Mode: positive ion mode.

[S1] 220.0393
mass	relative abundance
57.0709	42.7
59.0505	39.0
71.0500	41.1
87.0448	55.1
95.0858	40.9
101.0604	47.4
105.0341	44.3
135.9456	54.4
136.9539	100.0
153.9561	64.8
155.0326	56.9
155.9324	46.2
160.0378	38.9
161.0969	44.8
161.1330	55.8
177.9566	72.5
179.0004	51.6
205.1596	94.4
Reads as iron adduct ion (FeC7H16O4+). It comes off at 2658 s. Energy setting: 30.

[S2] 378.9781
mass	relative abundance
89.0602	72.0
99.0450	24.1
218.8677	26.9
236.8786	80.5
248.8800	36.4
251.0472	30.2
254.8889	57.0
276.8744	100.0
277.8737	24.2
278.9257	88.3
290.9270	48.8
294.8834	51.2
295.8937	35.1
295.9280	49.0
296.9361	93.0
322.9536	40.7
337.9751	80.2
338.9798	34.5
Likely inorganic or metal-containing ion. The spectrum may be mixed. It comes off at 2652 s. Energy setting: 30.

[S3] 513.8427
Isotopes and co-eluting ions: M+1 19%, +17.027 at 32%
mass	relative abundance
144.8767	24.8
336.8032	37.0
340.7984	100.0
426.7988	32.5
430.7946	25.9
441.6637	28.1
Likely inorganic or metal-containing ion. It comes off at 2648 s. Energy setting: 30.

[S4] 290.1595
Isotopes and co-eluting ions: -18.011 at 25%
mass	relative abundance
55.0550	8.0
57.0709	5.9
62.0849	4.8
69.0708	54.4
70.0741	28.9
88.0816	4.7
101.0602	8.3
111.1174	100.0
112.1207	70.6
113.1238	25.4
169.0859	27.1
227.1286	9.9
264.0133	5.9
Tentative composition C13H24NO6+. It comes off at 2645 s. Energy setting: 30.
Annotated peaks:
  m/z 227.1286 C12H19O4+ (loss of CH5NO2)
  m/z 169.0859 C9H13O3+ (loss of C4H11NO3)
  m/z 111.1174 C8H15+ (loss of C5H9NO6)
  m/z 101.0602 C5H9O2+ (loss of C8H15NO4)
  m/z 69.0708 C5H9+
  m/z 57.0709 C4H9+
  m/z 55.0550 C4H7+

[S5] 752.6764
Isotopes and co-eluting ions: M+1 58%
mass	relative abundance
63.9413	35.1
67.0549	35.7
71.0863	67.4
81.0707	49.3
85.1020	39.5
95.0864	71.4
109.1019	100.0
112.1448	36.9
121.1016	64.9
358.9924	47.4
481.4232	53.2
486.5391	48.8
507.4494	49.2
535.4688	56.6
Tentative composition C46H90NO6+. It comes off at 2654 s. Energy setting: 30.
Annotated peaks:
  m/z 121.1016 C9H13+
  m/z 109.1019 C8H13+
  m/z 95.0864 C7H11+
  m/z 85.1020 C6H13+
  m/z 81.0707 C6H9+
  m/z 71.0863 C5H11+
  m/z 67.0549 C5H7+

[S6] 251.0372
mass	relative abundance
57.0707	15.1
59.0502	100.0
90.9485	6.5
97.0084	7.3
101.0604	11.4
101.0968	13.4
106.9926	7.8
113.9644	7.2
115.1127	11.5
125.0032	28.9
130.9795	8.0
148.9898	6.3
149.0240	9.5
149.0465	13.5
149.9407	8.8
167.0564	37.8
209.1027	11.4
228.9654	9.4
Formula: undetermined. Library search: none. The spectrum may be mixed. It comes off at 2638 s. Energy setting: 30.

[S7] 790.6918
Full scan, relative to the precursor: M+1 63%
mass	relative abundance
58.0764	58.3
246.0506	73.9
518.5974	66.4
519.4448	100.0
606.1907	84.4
Tentative composition C49H92NO6+. It comes off at 2647 s. Energy setting: 30.

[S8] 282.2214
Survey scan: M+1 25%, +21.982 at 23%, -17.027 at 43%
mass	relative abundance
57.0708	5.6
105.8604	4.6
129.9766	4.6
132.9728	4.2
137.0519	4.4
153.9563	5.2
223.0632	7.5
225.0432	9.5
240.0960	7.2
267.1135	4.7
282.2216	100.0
Likely siloxane background ion. A better scan would help confirm this. It comes off at 2656 s. Energy setting: 30.

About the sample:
Study organism: Reticulitermes speratus
Mass spectrometer: Q Exactive
Run details: isolate: QF_MT552; organism: Reticulitermes speratus; tissue: Queen food
